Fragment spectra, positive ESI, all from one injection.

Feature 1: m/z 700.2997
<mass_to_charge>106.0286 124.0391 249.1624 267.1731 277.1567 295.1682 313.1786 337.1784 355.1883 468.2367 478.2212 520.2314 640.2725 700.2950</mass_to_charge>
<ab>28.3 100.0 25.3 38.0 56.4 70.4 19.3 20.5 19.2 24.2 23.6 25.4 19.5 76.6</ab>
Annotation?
Ion formula probably C36H46NO13+. Retention time: 153 s.
Peak assignments: 700.2950 = C36H46NO13+ (precursor) | 640.2725 = C34H42NO11+ (C2H4O2 lost) | 520.2314 = C30H34NO7+ (C6H12O6 lost) | 468.2367 = C27H34NO6+ | 355.1883 = C22H27O4+ | 337.1784 = C22H25O3+ | 313.1786 = C20H25O3+ | 295.1682 = C20H23O2+ | 277.1567 = C20H21O+ | 267.1731 = C19H23O+ | 249.1624 = C19H21+ | 124.0391 = C6H6NO2+ | 106.0286 = C6H4NO+

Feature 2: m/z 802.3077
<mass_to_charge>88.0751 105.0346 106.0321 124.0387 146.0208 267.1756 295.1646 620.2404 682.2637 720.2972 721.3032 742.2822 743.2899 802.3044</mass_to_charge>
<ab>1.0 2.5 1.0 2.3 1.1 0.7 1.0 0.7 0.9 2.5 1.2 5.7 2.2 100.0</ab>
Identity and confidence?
Ion formula probably C41H49NNaO14+. Retention time: 162 s.
Candidates for C41H49NO14 [M+Na]+, with the chance of each: Jatrophane 5, C=C1C(OC(C)=O)C(O)C(OC(=O)c2cccnc2)C(C)(C)C=CC(C)C(OC(C)=O)C2(O)CC(C)(OC(C)=O)C(OC(=O)c3ccccc3)C2C1OC(C)=O 12% | none of these 88%
Peak assignments: 802.3044 = C41H49NNaO14+ (precursor) | 742.2822 = C39H45NNaO12+ (C2H4O2 lost) | 295.1646 = C18H24NaO2+ | 267.1756 = C19H23O+ | 146.0208 = C6H5NNaO2+ | 124.0387 = C6H6NO2+ | 105.0346 = C7H5O+ | 88.0751 = C4H10NO+

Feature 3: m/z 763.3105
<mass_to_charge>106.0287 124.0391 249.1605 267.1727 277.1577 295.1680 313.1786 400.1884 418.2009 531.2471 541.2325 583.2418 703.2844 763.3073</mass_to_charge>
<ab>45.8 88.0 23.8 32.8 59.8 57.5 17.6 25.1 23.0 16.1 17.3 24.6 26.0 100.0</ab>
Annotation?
Ion formula probably C40H47N2O13+. Retention time: 165 s.
Peak assignments: 763.3073 = C40H47N2O13+ (precursor) | 703.2844 = C38H43N2O11+ (C2H4O2 lost) | 583.2418 = C34H35N2O7+ (C6H12O6 lost) | 400.1884 = C26H26NO3+ | 313.1786 = C20H25O3+ | 295.1680 = C20H23O2+ | 277.1577 = C20H21O+ | 124.0391 = C6H6NO2+ | 106.0287 = C6H4NO+

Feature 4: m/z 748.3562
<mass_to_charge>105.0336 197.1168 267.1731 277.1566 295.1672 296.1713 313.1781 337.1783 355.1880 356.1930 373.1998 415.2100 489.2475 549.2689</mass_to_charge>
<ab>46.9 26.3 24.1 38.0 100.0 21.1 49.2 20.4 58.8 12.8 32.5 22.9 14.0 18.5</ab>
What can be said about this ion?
Likely formula C38H50O14 ([M+NH4]+, ion C38H54NO14+). Retention time: 166 s.
Peak assignments: 549.2689 = C29H41O10+ (C9H13NO4 lost) | 415.2100 = C24H31O6+ | 373.1998 = C22H29O5+ | 355.1880 = C22H27O4+ | 337.1783 = C22H25O3+ | 313.1781 = C20H25O3+ | 295.1672 = C20H23O2+ | 277.1566 = C20H21O+ | 267.1731 = C19H23O+ | 197.1168 = C11H17O3+ | 105.0336 = C7H5O+

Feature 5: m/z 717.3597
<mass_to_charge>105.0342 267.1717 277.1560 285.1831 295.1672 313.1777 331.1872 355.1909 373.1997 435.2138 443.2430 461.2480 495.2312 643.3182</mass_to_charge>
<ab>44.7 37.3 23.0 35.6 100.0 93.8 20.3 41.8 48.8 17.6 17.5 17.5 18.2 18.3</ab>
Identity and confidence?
Tentative formulas, best first: C42H53O10+ (score 0.14, explains 100%). Retention time: 167 s.

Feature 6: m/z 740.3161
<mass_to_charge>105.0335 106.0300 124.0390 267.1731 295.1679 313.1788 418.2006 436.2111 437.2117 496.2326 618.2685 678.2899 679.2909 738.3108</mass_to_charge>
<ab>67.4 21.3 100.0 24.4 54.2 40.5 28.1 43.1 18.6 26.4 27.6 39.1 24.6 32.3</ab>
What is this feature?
Ion formula probably C39H48NO13+. The selected precursor is its M+2 isotope peak. Retention time: 169 s.

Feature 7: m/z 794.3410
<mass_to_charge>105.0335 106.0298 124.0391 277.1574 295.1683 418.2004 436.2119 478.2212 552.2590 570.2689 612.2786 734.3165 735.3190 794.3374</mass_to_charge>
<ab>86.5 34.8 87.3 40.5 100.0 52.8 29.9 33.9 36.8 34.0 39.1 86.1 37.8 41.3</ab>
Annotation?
Ion formula probably C42H52NO14+. Retention time: 177 s.
Peak assignments: 794.3374 = C42H52NO14+ (precursor) | 734.3165 = C40H48NO12+ (C2H4O2 lost) | 418.2004 = C26H28NO4+ | 295.1683 = C20H23O2+ | 277.1574 = C20H21O+ | 124.0391 = C6H6NO2+ | 106.0298 = C6H4NO+ | 105.0335 = C7H5O+

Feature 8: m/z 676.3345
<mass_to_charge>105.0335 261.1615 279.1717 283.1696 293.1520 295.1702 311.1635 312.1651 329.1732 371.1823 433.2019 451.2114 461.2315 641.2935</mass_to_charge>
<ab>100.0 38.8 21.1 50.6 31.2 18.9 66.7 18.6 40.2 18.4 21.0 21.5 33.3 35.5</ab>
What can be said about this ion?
Likely formula C35H46O12 ([M+NH4]+, ion C35H50NO12+). This scan alone may not settle the call. Retention time: 178 s.
Peak assignments: 641.2935 = C35H45O11+ (H2O + NH3 lost) | 461.2315 = C22H37O10+ | 433.2019 = C20H33O10+ | 329.1732 = C20H25O4+ | 311.1635 = C20H23O3+ | 295.1702 = C20H23O2+ | 293.1520 = C20H21O2+ | 283.1696 = C19H23O2+ | 279.1717 = C20H23O+ | 261.1615 = C20H21+ | 105.0335 = C7H5O+

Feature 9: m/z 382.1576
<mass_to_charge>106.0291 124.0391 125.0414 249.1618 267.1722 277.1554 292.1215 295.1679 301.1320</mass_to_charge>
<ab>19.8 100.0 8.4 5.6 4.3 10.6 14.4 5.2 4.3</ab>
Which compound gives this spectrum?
Tentative formulas, best first: C21H24N3O2S+ (score 0.49, explains 94%). Retention time: 183 s.

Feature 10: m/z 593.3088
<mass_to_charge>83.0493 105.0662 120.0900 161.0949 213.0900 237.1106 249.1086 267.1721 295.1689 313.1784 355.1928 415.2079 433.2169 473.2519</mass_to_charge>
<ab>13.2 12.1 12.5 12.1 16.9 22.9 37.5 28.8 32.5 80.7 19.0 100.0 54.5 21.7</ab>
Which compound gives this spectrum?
Ion formula probably C30H45N2O10+. This ion alone may not settle the call. Retention time: 186 s.
Peak assignments: 295.1689 = C20H23O2+ | 237.1106 = C13H17O4+ | 213.0900 = C14H13O2+ | 161.0949 = C11H13O+ | 105.0662 = C3H9N2O2+ | 83.0493 = C5H7O+

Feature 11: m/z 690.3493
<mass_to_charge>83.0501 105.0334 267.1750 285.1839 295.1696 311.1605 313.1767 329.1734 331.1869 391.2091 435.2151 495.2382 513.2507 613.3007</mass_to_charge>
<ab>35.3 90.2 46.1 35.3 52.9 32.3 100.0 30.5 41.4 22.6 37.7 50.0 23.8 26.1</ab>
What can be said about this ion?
Tentative formulas, best first: C36H52NO12+ (score 0.16, explains 100%). Retention time: 189 s.

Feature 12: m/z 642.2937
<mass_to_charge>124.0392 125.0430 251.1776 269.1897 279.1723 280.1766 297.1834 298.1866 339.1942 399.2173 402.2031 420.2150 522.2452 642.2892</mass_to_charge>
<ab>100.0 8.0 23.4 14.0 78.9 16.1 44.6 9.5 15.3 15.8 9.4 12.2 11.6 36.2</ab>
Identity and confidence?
Tentatively C=C1C(OC(C)=O)CC(OC(=O)c2cccnc2)C(C)(C)C=CC(C)C(=O)C2(OC(C)=O)CC(C)C(OC(C)=O)C2C1OC(C)=O or a related isomer (C34H43NO11, [M+H]+). Likely class: Prenol lipids. Retention time: 191 s.
Candidates for C34H43NO11 [M+H]+, with the chance of each: C=C1C(OC(C)=O)CC(OC(=O)c2cccnc2)C(C)(C)C=CC(C)C(=O)C2(OC(C)=O)CC(C)C(OC(C)=O)C2C1OC(C)=O 27% | C=C1CC(OC(C)=O)C(OC(=O)c2cccnc2)C(C)(C)C=CC(C)C(=O)C2(OC(C)=O)CC(C)C(OC(C)=O)C2C1OC(C)=O 7% | none of these 66%
Peak assignments: 642.2892 = C34H44NO11+ (precursor) | 522.2452 = C30H36NO7+ (C4H8O4 lost) | 420.2150 = C26H30NO4+ | 402.2031 = C26H28NO3+ | 339.1942 = C22H27O3+ | 297.1834 = C20H25O2+ | 279.1723 = C20H23O+ | 269.1897 = C19H25O+ | 251.1776 = C19H23+ | 124.0392 = C6H6NO2+

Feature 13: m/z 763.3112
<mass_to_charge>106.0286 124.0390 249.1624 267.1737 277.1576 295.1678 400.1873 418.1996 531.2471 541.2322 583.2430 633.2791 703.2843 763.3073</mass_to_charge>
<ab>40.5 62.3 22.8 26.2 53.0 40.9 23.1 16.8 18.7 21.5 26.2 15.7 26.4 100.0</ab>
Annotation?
Ion formula probably C40H47N2O13+. Retention time: 199 s.
Peak assignments: 763.3073 = C40H47N2O13+ (precursor) | 703.2843 = C38H43N2O11+ (C2H4O2 lost) | 633.2791 = C35H41N2O9+ (C5H6O4 lost) | 583.2430 = C34H35N2O7+ (C6H12O6 lost) | 418.1996 = C26H28NO4+ | 400.1873 = C26H26NO3+ | 277.1576 = C20H21O+ | 267.1737 = C19H23O+ | 249.1624 = C19H21+ | 124.0390 = C6H6NO2+ | 106.0286 = C6H4NO+

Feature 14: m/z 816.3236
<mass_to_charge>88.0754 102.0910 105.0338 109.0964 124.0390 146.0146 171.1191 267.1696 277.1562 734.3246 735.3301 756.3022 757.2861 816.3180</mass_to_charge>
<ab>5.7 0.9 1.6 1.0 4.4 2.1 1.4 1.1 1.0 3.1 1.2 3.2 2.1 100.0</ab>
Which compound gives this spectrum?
Losses from the precursor: C2H4O2 to 756.3022. Fragments with one fitting formula: 88.0754 C4H10NO+. Retention time: 200 s.

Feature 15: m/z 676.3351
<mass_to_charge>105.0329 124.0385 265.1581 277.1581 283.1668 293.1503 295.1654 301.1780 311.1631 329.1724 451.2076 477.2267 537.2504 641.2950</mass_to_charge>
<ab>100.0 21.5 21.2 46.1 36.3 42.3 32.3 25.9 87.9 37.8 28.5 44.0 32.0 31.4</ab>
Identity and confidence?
Losses from the precursor: H2O + NH3 to 641.2950. Tentative formulas, best first: C35H50NO12+ (score 0.12, explains 100%). Retention time: 201 s.

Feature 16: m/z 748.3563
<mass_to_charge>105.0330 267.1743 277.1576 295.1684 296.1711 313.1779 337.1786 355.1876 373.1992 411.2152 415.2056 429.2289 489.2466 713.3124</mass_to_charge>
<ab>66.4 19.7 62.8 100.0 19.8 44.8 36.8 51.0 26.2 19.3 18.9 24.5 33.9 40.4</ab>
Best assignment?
Likely formula C38H50O14 ([M+NH4]+, ion C38H54NO14+). Retention time: 212 s.
Peak assignments: 713.3124 = C38H49O13+ (H2O + NH3 lost) | 489.2466 = C27H37O8+ | 411.2152 = C25H31O5+ | 373.1992 = C22H29O5+ | 355.1876 = C22H27O4+ | 337.1786 = C22H25O3+ | 313.1779 = C20H25O3+ | 295.1684 = C20H23O2+ | 277.1576 = C20H21O+ | 267.1743 = C19H23O+ | 105.0330 = C7H5O+

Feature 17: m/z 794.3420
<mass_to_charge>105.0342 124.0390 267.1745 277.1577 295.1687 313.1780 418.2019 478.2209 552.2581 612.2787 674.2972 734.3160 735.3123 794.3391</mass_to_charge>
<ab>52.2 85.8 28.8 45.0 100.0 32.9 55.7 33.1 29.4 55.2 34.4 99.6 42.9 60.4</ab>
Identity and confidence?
Ion formula probably C42H52NO14+. Retention time: 219 s.
Peak assignments: 794.3391 = C42H52NO14+ (precursor) | 734.3160 = C40H48NO12+ (C2H4O2 lost) | 674.2972 = C38H44NO10+ (C4H8O4 lost) | 478.2209 = C28H32NO6+ | 313.1780 = C20H25O3+ | 295.1687 = C20H23O2+ | 277.1577 = C20H21O+ | 267.1745 = C19H23O+ | 124.0390 = C6H6NO2+ | 105.0342 = C7H5O+

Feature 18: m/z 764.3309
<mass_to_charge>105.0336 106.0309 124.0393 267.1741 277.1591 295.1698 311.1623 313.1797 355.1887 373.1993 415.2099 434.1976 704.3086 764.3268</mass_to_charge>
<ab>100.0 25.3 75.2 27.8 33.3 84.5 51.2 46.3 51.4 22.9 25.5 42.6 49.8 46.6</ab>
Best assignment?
Ion formula probably C41H50NO13+. Retention time: 225 s.
Peak assignments: 764.3268 = C41H50NO13+ (precursor) | 704.3086 = C39H46NO11+ (C2H4O2 lost) | 415.2099 = C24H31O6+ | 373.1993 = C22H29O5+ | 355.1887 = C22H27O4+ | 313.1797 = C20H25O3+ | 311.1623 = C20H23O3+ | 295.1698 = C20H23O2+ | 277.1591 = C20H21O+ | 267.1741 = C19H23O+ | 124.0393 = C6H6NO2+ | 105.0336 = C7H5O+

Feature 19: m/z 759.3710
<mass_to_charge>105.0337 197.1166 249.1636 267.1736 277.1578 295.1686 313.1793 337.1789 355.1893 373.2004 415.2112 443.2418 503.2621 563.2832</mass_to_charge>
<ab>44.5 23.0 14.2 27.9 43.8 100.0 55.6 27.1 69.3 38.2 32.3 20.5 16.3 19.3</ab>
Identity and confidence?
Ion formula probably C39H55N2O13+. This ion alone may not settle the call. Retention time: 228 s.
Peak assignments: 373.2004 = C22H29O5+ | 337.1789 = C22H25O3+ | 313.1793 = C20H25O3+ | 295.1686 = C20H23O2+ | 277.1578 = C20H21O+ | 267.1736 = C19H23O+ | 249.1636 = C19H21+ | 197.1166 = C11H17O3+ | 105.0337 = C7H5O+

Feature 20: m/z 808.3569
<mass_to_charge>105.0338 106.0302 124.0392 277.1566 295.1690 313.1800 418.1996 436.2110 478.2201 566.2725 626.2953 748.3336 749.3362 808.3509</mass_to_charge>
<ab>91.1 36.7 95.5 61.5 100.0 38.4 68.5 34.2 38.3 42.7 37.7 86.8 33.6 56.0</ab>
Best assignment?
Tentatively Jatrophane 3, C=C1C(OC(=O)C(C)C)C(O)C(OC(=O)c2cccnc2)C(C)(C)C=CC(C)C(OC(C)=O)C2(O)CC(C)(OC(C)=O)C(OC(=O)c3ccccc3)C2C1OC(C)=O or a related isomer (C43H53NO14, [M+H]+). Likely class: Prenol lipids. Retention time: 231 s.
Peak assignments: 808.3509 = C43H54NO14+ (precursor) | 748.3336 = C41H50NO12+ (C2H4O2 lost) | 478.2201 = C28H32NO6+ | 436.2110 = C26H30NO5+ | 418.1996 = C26H28NO4+ | 313.1800 = C20H25O3+ | 295.1690 = C20H23O2+ | 277.1566 = C20H21O+ | 124.0392 = C6H6NO2+ | 106.0302 = C6H4NO+ | 105.0338 = C7H5O+

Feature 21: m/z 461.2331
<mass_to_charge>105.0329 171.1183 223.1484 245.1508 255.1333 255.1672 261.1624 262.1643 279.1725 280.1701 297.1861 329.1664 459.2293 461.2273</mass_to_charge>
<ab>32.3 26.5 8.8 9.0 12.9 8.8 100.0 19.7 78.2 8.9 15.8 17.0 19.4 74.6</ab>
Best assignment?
Ion formula probably C29H33O5+. Retention time: 243 s.
Peak assignments: 461.2273 = C29H33O5+ (precursor) | 297.1861 = C20H25O2+ (C9H8O3 lost) | 279.1725 = C20H23O+ (C9H10O4 lost) | 261.1624 = C20H21+ | 245.1508 = C16H21O2+ | 223.1484 = C17H19+ | 171.1183 = C13H15+ | 105.0329 = C7H5O+

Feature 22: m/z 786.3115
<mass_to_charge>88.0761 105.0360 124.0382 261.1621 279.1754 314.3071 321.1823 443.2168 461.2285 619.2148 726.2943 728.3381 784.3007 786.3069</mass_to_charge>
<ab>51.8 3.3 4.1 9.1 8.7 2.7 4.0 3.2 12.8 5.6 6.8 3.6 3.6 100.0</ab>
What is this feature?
Losses from the precursor: C2H4O2 to 726.2943. Fragments with one fitting formula: 88.0761 C4H10NO+. Retention time: 249 s.

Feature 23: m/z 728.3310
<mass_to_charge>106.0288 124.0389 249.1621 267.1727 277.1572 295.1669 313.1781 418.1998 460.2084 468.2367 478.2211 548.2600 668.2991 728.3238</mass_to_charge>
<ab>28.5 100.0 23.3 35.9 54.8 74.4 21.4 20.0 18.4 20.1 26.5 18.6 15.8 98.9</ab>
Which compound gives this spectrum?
Ion formula probably C38H50NO13+. Retention time: 251 s.
Peak assignments: 728.3238 = C38H50NO13+ (precursor) | 668.2991 = C36H46NO11+ (C2H4O2 lost) | 548.2600 = C32H38NO7+ (C6H12O6 lost) | 468.2367 = C27H34NO6+ | 460.2084 = C28H30NO5+ | 418.1998 = C26H28NO4+ | 313.1781 = C20H25O3+ | 295.1669 = C20H23O2+ | 277.1572 = C20H21O+ | 267.1727 = C19H23O+ | 249.1621 = C19H21+ | 124.0389 = C6H6NO2+ | 106.0288 = C6H4NO+

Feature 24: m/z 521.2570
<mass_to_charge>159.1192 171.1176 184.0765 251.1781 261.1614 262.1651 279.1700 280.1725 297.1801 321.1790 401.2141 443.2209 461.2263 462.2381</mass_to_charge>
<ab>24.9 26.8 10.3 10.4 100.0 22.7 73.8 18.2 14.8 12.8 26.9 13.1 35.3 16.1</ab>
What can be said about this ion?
Ion formula probably C31H37O7+. Retention time: 254 s.
Peak assignments: 461.2263 = C29H33O5+ (C2H4O2 lost) | 443.2209 = C29H31O4+ (C2H6O3 lost) | 401.2141 = C27H29O3+ (C4H8O4 lost) | 261.1614 = C20H21+ | 251.1781 = C19H23+ | 171.1176 = C13H15+

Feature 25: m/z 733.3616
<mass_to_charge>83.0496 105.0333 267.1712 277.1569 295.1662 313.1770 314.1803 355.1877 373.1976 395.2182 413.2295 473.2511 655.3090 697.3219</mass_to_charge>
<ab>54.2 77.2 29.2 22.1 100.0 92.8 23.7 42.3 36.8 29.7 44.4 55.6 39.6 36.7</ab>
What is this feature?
Losses from the precursor: C6H6 to 655.3090. Retention time: 257 s.

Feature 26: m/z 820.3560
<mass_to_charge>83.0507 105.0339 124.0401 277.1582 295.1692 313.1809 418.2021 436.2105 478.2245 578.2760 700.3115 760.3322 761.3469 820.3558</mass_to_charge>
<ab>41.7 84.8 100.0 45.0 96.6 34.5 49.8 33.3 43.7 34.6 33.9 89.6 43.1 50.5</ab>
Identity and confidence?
Likely formula C44H53NO14 ([M+H]+, ion C44H54NO14+). Retention time: 266 s.
Peak assignments: 820.3558 = C44H54NO14+ (precursor) | 761.3469 = C43H53O12+ (CHNO2 lost) | 760.3322 = C42H50NO12+ (C2H4O2 lost) | 700.3115 = C40H46NO10+ (C4H8O4 lost) | 436.2105 = C26H30NO5+ | 313.1809 = C20H25O3+ | 295.1692 = C20H23O2+ | 277.1582 = C20H21O+ | 124.0401 = C6H6NO2+ | 105.0339 = C7H5O+ | 83.0507 = C5H7O+

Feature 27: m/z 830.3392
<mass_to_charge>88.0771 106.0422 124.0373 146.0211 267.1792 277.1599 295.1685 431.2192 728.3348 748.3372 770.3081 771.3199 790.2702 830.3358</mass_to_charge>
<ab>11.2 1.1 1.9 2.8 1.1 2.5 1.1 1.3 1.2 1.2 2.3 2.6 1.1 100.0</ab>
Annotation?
Likely formula C43H53NO14 ([M+Na]+, ion C43H53NNaO14+). This ion alone may not settle the call. Retention time: 269 s.
Peak assignments: 830.3358 = C43H53NNaO14+ (precursor) | 770.3081 = C41H49NNaO12+ (C2H4O2 lost) | 277.1599 = C20H21O+ | 267.1792 = C12H27O6+ | 146.0211 = C6H5NNaO2+ | 88.0771 = C4H10NO+

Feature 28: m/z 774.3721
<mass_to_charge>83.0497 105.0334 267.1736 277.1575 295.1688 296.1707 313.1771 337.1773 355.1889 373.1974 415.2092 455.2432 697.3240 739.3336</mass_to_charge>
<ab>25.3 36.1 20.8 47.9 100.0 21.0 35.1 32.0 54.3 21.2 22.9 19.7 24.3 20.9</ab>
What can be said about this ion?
Likely formula C40H52O14 ([M+NH4]+, ion C40H56NO14+). Retention time: 273 s.
Peak assignments: 739.3336 = C40H51O13+ (H2O + NH3 lost) | 697.3240 = C38H49O12+ (C2H7NO2 lost) | 355.1889 = C22H27O4+ | 337.1773 = C22H25O3+ | 313.1771 = C20H25O3+ | 295.1688 = C20H23O2+ | 277.1575 = C20H21O+ | 267.1736 = C19H23O+ | 105.0334 = C7H5O+ | 83.0497 = C5H7O+

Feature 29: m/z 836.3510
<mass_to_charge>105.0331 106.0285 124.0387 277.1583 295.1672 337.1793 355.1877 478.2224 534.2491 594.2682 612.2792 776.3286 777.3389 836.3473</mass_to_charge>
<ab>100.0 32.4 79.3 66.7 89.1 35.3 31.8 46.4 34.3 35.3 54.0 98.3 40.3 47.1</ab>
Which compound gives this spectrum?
Likely formula C44H53NO15 ([M+H]+, ion C44H54NO15+). Retention time: 274 s.
Peak assignments: 836.3473 = C44H54NO15+ (precursor) | 777.3389 = C43H53O13+ (CHNO2 lost) | 776.3286 = C42H50NO13+ (C2H4O2 lost) | 355.1877 = C22H27O4+ | 337.1793 = C22H25O3+ | 295.1672 = C20H23O2+ | 277.1583 = C20H21O+ | 124.0387 = C6H6NO2+ | 106.0285 = C6H4NO+ | 105.0331 = C7H5O+

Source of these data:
Species: Euphorbia peplus
Mass spectrometer: Maxis II q-TOF
Preparation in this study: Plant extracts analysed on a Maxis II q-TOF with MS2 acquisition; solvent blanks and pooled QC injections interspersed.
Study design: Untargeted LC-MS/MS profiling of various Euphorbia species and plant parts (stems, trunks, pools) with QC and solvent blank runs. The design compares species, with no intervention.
Dataset: Various plant parts
Keywords: Euphorbia, LC-MS
